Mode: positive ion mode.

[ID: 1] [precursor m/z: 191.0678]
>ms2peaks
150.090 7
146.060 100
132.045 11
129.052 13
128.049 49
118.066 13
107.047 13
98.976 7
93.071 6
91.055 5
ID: Small ions: 118.066 C8H8N+, 93.071 C7H9+. Observed at 2.9 min.

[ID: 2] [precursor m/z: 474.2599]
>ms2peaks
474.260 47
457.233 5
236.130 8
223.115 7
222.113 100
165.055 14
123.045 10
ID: [M+H]+ of C25H35N3O6, probably Di-dihydrocaffeoyl spermidine, O=C(CCc1ccc(O)c(O)c1)NCCCCNCCCNC(=O)CCc1ccc(O)c(O)c1. Class: Phenols. Observed at 3.2 min.
Possible structures for C25H35N3O6 [M+H]+ (probability): 80% Di-dihydrocaffeoyl spermidine, O=C(CCc1ccc(O)c(O)c1)NCCCCNCCCNC(=O)CCc1ccc(O)c(O)c1; 6% NCCCCN(CCCNC(=O)CCc1ccc(O)c(O)c1)C(=O)CCc1ccc(O)c(O)c1; 3% NCCCNCCCCN(C(=O)CCc1ccc(O)c(O)c1)C(=O)CCc1ccc(O)c(O)c1; 3% NCCCN(CCCCNC(=O)CCc1ccc(O)c(O)c1)C(=O)CCc1ccc(O)c(O)c1; 8% not listed
Peak assignments: 165.055 = C9H9O3+ (*C(=O)CCc1ccc(O)c(O)c1); 222.113 = C12H16NO3+ (*CCCNC(=O)CCc1ccc(O)c(O)c1); 236.130 = C13H18NO3+ (*CCCCNC(=O)CCc1ccc(O)c(O)c1); 457.233 = C25H33N2O6+; 474.260 = precursor

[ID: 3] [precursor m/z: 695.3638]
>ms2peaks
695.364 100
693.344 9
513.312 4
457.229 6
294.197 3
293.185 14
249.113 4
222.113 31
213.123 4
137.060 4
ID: Ion C37H51N4O9+, likely [M+H]+ of C37H50N4O9; structure open. Observed at 3.8 min.
Possible structures for C37H50N4O9 [M+H]+ (probability): 18% O=C(CCc1ccc(O)c(O)c1)NCCCNCCCCN(CCCNC(=O)CCc1ccc(O)c(O)c1)C(=O)CCc1ccc(O)c(O)c1 (in silico); 15% NCCCN(CCCCN(CCCNC(=O)CCc1ccc(O)c(O)c1)C(=O)CCc1ccc(O)c(O)c1)C(=O)CCc1ccc(O)c(O)c1; 7% NCCCNCCCCNCCC(C(=O)CCc1ccc(O)c(O)c1)N(C(=O)CCc1ccc(O)c(O)c1)C(=O)CCc1ccc(O)c(O)c1; 60% not listed
Peak assignments: 213.123 = C10H17N2O3+; 222.113 = C12H16NO3+; 294.197 = C19H24N3+; 695.364 = precursor

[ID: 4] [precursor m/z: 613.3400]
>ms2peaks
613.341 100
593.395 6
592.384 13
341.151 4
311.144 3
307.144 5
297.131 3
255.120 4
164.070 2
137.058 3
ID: Composition C26H54NaO14+; not identified further. Another ion of the same compound would help confirm this. Observed at 3.9 min.

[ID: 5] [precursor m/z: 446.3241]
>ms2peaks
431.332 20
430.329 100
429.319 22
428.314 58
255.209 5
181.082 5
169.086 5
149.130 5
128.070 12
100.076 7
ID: Composition C27H44NO4+; not identified further. Observed at 4.8 min.

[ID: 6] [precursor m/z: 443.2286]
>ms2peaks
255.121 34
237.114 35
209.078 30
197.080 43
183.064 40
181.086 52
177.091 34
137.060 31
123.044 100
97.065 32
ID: Tentative composition C22H35O9+. Observed at 5.2 min.
Possible structures for C22H34O9 [M+H]+ (probability): 23% CC1CCC2C(C)C(OCCCOC(=O)CCC(=O)O)OC3OC4(C)CCC1C32OO4; 77% not listed
Peak assignments: 97.065 = C6H9O+; 177.091 = C11H13O2+; 183.064 = C9H11O4+

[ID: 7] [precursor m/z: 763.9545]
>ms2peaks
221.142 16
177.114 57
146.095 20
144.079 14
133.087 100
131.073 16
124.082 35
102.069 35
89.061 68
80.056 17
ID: Small ions: 89.061 C4H9O2+. Observed at 5.4 min.

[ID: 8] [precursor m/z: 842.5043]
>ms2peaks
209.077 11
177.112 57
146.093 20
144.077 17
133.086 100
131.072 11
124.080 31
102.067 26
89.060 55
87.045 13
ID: Small ions: 89.060 C4H9O2+, 87.045 C4H7O2+. Observed at 5.4 min.

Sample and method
Organism: Homo sapiens
Mass spectrometer: maXis
Preparation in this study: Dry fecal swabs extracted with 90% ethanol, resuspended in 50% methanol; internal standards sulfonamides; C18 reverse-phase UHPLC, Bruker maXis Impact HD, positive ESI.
Material: feces (swab extract)
Method: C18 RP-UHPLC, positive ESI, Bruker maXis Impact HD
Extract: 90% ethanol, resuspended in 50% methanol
Dataset: feeding study
MassIVE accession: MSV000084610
